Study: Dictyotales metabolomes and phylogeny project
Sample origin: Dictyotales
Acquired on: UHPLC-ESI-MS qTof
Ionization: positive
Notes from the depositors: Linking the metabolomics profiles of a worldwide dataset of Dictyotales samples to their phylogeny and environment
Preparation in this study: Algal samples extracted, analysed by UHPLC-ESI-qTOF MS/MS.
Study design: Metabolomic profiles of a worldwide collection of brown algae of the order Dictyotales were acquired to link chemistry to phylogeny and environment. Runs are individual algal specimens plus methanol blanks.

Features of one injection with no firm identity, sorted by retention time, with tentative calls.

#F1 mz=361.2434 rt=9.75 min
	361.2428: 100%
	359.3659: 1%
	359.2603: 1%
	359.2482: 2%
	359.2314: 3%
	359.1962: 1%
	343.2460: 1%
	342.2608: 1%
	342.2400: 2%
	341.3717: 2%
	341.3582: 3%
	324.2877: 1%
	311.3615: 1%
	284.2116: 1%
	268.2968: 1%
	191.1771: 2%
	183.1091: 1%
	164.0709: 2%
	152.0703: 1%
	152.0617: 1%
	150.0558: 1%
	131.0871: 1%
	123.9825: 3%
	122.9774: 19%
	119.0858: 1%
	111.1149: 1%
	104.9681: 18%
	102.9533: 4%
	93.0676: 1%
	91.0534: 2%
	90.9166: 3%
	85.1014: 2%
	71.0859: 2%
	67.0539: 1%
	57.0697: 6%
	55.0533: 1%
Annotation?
Low-mass fragments fit 119.0858 C9H11+, 91.0534 C7H7+, 85.1014 C6H13+, 71.0859 C5H11+, 67.0539 C5H7+, 57.0697 C4H9+. Formula: undetermined. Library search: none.

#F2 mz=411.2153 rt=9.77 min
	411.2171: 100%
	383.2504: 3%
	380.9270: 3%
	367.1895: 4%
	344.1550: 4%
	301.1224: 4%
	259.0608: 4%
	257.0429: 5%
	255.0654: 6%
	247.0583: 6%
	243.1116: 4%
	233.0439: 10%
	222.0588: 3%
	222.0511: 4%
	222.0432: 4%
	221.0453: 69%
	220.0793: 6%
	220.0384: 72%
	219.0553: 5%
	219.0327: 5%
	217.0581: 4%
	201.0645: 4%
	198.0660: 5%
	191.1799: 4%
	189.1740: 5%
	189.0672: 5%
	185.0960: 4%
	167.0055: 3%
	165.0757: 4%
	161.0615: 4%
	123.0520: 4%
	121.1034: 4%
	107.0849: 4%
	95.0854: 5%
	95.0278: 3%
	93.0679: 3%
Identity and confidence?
Low-mass fragments fit 107.0849 C8H11+, 95.0854 C7H11+. Formula: undetermined. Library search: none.

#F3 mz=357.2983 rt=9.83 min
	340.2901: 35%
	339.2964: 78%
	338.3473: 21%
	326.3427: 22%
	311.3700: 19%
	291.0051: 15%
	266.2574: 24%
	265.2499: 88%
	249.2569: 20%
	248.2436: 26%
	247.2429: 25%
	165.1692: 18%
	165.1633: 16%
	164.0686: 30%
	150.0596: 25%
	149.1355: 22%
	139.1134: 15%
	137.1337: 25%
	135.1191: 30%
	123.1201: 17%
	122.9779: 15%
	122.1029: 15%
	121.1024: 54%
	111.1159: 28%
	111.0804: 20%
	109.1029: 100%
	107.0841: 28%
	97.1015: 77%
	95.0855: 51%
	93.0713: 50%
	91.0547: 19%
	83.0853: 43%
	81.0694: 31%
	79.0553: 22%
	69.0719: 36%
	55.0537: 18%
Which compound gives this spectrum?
Composition C21H41O4+; not identified further.
